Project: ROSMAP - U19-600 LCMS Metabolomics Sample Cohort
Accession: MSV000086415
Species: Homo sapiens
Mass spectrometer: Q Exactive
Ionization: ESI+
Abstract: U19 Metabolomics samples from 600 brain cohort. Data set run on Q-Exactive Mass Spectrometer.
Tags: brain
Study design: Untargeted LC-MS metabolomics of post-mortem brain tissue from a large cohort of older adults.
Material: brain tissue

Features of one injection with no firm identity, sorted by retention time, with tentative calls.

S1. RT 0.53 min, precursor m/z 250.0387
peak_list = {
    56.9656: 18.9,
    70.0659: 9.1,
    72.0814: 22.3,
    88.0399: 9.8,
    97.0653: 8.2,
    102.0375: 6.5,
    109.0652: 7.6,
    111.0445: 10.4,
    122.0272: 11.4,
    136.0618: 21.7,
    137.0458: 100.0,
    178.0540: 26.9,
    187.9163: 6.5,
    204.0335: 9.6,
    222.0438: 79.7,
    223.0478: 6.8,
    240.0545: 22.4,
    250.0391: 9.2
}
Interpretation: Losses from the precursor: CO to 222.0438. Fragments with one fitting formula: 137.0458 C5H5N4O+, 136.0618 C5H6N5+, 111.0445 C6H7O2+, 109.0652 C7H9O+, 97.0653 C6H9O+, 88.0399 C3H6NO2+. Commonly read as 136.0618 (protonated adenine), though other structures fit. Formula: undetermined. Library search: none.

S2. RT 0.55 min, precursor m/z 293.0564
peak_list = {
    70.0660: (4.0, "C4H8N+"),
    72.9208: 2.9,
    84.0814: (30.1, "C5H10N+"),
    91.0545: 3.4,
    97.0653: (10.3, "C6H9O+"),
    114.0916: (4.0, "C6H12NO+"),
    120.0810: (100.0, "C8H10N+"),
    129.1024: 4.7,
    130.0498: 3.2,
    137.0458: 10.2,
    148.0604: (9.8, "C5H10NO4+"),
    154.9417: (4.4, "C3NaO4S+"),
    248.0346: 5.2,
    252.9186: 7.9,
    270.8919: 3.9
}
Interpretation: Tentatively 3-(Cystein-S-yl)paracetamol, CC(=O)Nc1ccc(O)c(SCC(N)C(=O)O)c1 (C11H14N2O4S, [M+Na]+). Class: Carboxylic acids and derivatives. This ion alone may not settle the call. (p = 0.61)

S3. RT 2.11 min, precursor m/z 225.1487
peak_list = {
    90.9772: 100.0,
    93.0705: (49.5, "C7H9+"),
    95.0498: (38.1, "C6H7O+"),
    99.0446: (82.6, "C5H7O2+"),
    105.0704: (43.9, "C8H9+"),
    107.0859: (46.2, "C8H11+"),
    109.0653: (40.7, "C7H9O+"),
    109.1015: (70.8, "C8H13+"),
    111.0808: (85.4, "C7H11O+"),
    123.0806: (59.2, "C8H11O+"),
    125.0599: (42.7, "C7H9O2+"),
    149.0959: (60.4, "C10H13O+"),
    161.0961: (48.7, "C11H13O+"),
    167.1066: (40.7, "C10H15O2+"),
    181.0499: 36.8,
    184.9694: 39.7,
    203.0591: 80.0,
    207.1379: (80.3, "C13H19O2+")
}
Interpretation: Ion C13H21O3+, likely [M+H]+ of C13H20O3; structure open. (p = 0.99).
Structure candidates for C13H20O3 [M+H]+, most likely first: Furfuryl octanoate, CCCCCCCC(=O)OCc1ccco1 (16%); CC(=O)C=CC12CC(O)CC(C)(C)C1(C)O2 (4%); other (80%)

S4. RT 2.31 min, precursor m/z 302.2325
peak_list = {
    70.0658: (5.2, "C4H8N+"),
    72.0814: 3.7,
    74.0971: (100.0, "C4H12N+"),
    75.1004: 5.1,
    86.0970: (11.4, "C5H12N+"),
    114.0554: 3.2,
    123.0805: (4.5, "C8H11O+"),
    132.1019: (4.6, "C6H14NO2+"),
    137.0596: 3.2,
    141.0910: 3.0,
    143.1180: 12.5,
    144.0807: 3.1,
    159.0917: 7.1,
    182.0639: 2.8,
    189.1233: 10.9,
    237.1135: 3.3,
    239.1268: 3.6,
    287.1390: 6.4
}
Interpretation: Ion formula probably C16H32NO4+. Class: Carboxylic acids and derivatives. (p = 0.73)

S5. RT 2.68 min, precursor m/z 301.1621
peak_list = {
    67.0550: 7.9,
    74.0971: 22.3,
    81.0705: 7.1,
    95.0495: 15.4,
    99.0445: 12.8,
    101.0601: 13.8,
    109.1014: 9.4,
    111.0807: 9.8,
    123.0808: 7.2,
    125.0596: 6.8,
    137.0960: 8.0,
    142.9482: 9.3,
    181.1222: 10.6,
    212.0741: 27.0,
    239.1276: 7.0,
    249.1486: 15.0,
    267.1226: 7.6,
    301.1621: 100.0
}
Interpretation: Fragments with one fitting formula: 137.0960 C9H13O+, 123.0808 C8H11O+, 111.0807 C7H11O+, 109.1014 C8H13+, 101.0601 C5H9O2+, 99.0445 C5H7O2+, 95.0495 C6H7O+, 81.0705 C6H9+, 74.0971 C4H12N+. Formula: undetermined. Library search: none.

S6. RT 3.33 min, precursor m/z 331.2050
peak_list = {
    74.0971: (16.6, "C4H12N+"),
    81.0705: (11.6, "C6H9+"),
    95.0860: (13.8, "C7H11+"),
    97.0111: (11.4, "C5H5S+"),
    109.0651: (13.5, "C7H9O+"),
    123.0806: (11.9, "C8H11O+"),
    141.0910: (10.8, "C8H13O2+"),
    145.1014: (10.9, "C11H13+"),
    149.0599: (39.6, "C9H9O2+"),
    183.1019: (12.4, "C10H15O3+"),
    210.1853: (100.0, "C13H24NO+"),
    211.1886: 18.2,
    268.1731: (22.6, "C15H26NOS+"),
    269.1749: 14.2,
    279.1958: 18.4,
    286.1843: (13.8, "C15H28NO2S+"),
    314.1789: (20.9, "C16H28NO3S+"),
    331.2050: (45.1, "precursor")
}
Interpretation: Ion C16H31N2O3S+, likely [M+H]+ of C16H30N2O3S; structure open. (p = 0.70)

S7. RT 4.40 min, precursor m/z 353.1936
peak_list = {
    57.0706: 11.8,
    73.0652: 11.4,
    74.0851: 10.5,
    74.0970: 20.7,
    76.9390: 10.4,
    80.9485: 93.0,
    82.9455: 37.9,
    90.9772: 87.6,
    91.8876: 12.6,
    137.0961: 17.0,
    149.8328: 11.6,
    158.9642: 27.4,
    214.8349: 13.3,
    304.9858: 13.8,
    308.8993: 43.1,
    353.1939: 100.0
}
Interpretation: Ion formula C17H30NaO6+; adduct and structure open. This ion alone may not settle the call.

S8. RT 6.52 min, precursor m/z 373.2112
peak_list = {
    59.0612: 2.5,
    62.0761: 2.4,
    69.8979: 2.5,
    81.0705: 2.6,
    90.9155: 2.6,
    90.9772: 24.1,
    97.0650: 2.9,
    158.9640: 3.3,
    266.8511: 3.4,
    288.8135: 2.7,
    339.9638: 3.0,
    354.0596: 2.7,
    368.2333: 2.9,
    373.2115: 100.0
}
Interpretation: Fragments with one fitting formula: 97.0650 C6H9O+, 81.0705 C6H9+. Formula: undetermined. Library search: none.

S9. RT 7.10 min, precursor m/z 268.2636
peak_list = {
    55.0550: (16.7, "C4H7+"),
    57.0707: (22.8, "C4H9+"),
    60.0452: (23.0, "C2H6NO+"),
    69.0706: (44.1, "C5H9+"),
    71.0863: (14.2, "C5H11+"),
    80.9484: 10.5,
    83.0861: (42.6, "C6H11+"),
    85.1019: (12.1, "C6H13+"),
    90.9772: 23.4,
    97.1017: (27.7, "C7H13+"),
    109.1014: (6.1, "C8H13+"),
    111.1171: (15.7, "C8H15+"),
    125.1326: (6.0, "C9H17+"),
    132.9872: 11.2,
    184.8889: 17.7,
    200.8629: 12.6,
    226.2529: (43.2, "C15H32N+"),
    268.2635: (100.0, "precursor")
}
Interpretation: Ion formula probably C17H34NO+. (p = 0.88)

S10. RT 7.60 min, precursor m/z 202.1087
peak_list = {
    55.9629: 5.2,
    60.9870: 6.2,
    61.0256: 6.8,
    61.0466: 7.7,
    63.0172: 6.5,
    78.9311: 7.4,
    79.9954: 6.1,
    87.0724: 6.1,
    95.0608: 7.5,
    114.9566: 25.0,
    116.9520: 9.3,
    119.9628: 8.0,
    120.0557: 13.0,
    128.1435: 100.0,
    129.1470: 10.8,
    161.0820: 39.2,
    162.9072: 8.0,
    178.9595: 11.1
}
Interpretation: Ion formula C10H12N5+; adduct and structure open. A better scan would help confirm this. Much of the strong signal is not assigned to this ion.
